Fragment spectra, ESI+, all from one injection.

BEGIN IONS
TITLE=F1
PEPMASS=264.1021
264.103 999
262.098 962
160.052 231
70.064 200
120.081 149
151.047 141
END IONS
By mass alone: 120.081 C8H10N+, 70.064 C4H8N+. Elutes at 274 s.

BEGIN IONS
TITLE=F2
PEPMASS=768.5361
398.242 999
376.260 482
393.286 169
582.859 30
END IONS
Tentatively CC(C)(C)C(=O)Nc1cc(NC(=O)C(C)(C)C)cc(NC(=O)C(C)(C)C)c1 (C21H33N3O3, [2M+NH4]+). Class: Benzene and substituted derivatives. This ion alone may not settle the call. Estimated probability 0.55. Elutes at 573 s.

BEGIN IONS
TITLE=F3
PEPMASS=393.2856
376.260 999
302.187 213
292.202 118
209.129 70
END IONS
Tentatively CC(C)(C)C(=O)Nc1cc(NC(=O)C(C)(C)C)cc(NC(=O)C(C)(C)C)c1 (C21H33N3O3, [M+NH4]+). Class: Benzene and substituted derivatives. Estimated probability 0.65. Elutes at 570 s.
Ranked candidates for C21H33N3O3 [M+NH4]+: 0.65 CC(C)(C)C(=O)Nc1cc(NC(=O)C(C)(C)C)cc(NC(=O)C(C)(C)C)c1; 0.05 N-[3,5-bis(2-methylbutanoylamino)phenyl]-2-methylbutanamide, CCC(C)C(=O)Nc1cc(NC(=O)C(C)CC)cc(NC(=O)C(C)CC)c1; 0.30 something else
Peak formulas, by exact mass: 376.260 C21H34N3O3+; 292.202 C16H26N3O2+; 209.129 C11H17N2O2+

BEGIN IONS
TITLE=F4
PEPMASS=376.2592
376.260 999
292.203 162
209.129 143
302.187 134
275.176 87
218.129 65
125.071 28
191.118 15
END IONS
Tentatively CC(C)(C)C(=O)Nc1cc(NC(=O)C(C)(C)C)cc(NC(=O)C(C)(C)C)c1 (C21H33N3O3, [M+H]+). Estimated probability 0.69. Elutes at 568 s.
Ranked candidates for C21H33N3O3 [M+H]+: 0.69 CC(C)(C)C(=O)Nc1cc(NC(=O)C(C)(C)C)cc(NC(=O)C(C)(C)C)c1; 0.31 something else
Peak formulas, by exact mass: 376.260 precursor; 302.187 C17H24N3O2+; 275.176 C16H23N2O2+; 218.129 C12H16N3O+; 209.129 C11H17N2O2+; 191.118 C11H15N2O+; 125.071 C6H9N2O+

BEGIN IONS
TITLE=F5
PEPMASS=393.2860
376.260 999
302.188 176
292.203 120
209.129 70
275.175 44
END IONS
Tentatively CC(C)(C)C(=O)Nc1cc(NC(=O)C(C)(C)C)cc(NC(=O)C(C)(C)C)c1 (C21H33N3O3, [M+NH4]+). Estimated probability 0.65. Elutes at 569 s.
Ranked candidates for C21H33N3O3 [M+NH4]+: 0.65 CC(C)(C)C(=O)Nc1cc(NC(=O)C(C)(C)C)cc(NC(=O)C(C)(C)C)c1; 0.05 N-[3,5-bis(2-methylbutanoylamino)phenyl]-2-methylbutanamide, CCC(C)C(=O)Nc1cc(NC(=O)C(C)CC)cc(NC(=O)C(C)CC)c1; 0.30 something else
Peak formulas, by exact mass: 376.260 C21H34N3O3+; 292.203 C16H26N3O2+; 275.175 C16H23N2O2+; 209.129 C11H17N2O2+

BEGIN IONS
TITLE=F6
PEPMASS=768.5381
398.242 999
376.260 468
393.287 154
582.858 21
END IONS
Tentatively CC(C)(C)C(=O)Nc1cc(NC(=O)C(C)(C)C)cc(NC(=O)C(C)(C)C)c1 (C21H33N3O3, [2M+NH4]+). This ion alone may not settle the call. Estimated probability 0.54. Elutes at 572 s.

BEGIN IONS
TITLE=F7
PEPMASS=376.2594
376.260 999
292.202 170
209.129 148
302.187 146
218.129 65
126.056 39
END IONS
Tentatively CC(C)(C)C(=O)Nc1cc(NC(=O)C(C)(C)C)cc(NC(=O)C(C)(C)C)c1 (C21H33N3O3, [M+H]+). Estimated probability 0.68. Elutes at 582 s.
Ranked candidates for C21H33N3O3 [M+H]+: 0.68 CC(C)(C)C(=O)Nc1cc(NC(=O)C(C)(C)C)cc(NC(=O)C(C)(C)C)c1; 0.06 N-[3,5-bis(2-methylbutanoylamino)phenyl]-2-methylbutanamide, CCC(C)C(=O)Nc1cc(NC(=O)C(C)CC)cc(NC(=O)C(C)CC)c1; 0.03 N-[3,5-bis(3-methylbutanoylamino)phenyl]-3-methylbutanamide, CC(C)CC(=O)Nc1cc(NC(=O)CC(C)C)cc(NC(=O)CC(C)C)c1; 0.23 something else
Peak formulas, by exact mass: 376.260 precursor; 302.187 C17H24N3O2+; 218.129 C12H16N3O+; 209.129 C11H17N2O2+; 126.056 C6H8NO2+

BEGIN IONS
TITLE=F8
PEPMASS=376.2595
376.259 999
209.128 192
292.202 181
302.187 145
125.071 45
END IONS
Likely CC(C)(C)C(=O)Nc1cc(NC(=O)C(C)(C)C)cc(NC(=O)C(C)(C)C)c1 (C21H33N3O3, [M+H]+). Estimated probability 0.72. Elutes at 567 s.
Ranked candidates for C21H33N3O3 [M+H]+: 0.72 CC(C)(C)C(=O)Nc1cc(NC(=O)C(C)(C)C)cc(NC(=O)C(C)(C)C)c1; 0.28 something else
Peak formulas, by exact mass: 376.259 precursor; 302.187 C17H24N3O2+; 209.128 C11H17N2O2+; 125.071 C6H9N2O+

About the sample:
Source: Burkholderia dolosa
MS platform: impact II
Extract: ethyl acetate
Treatment: untreated control
Strain: AU0158
Medium: LB
Time: 48 h
Project: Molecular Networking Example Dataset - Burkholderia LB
Tags: Burkholderia, ornibactin
Accession: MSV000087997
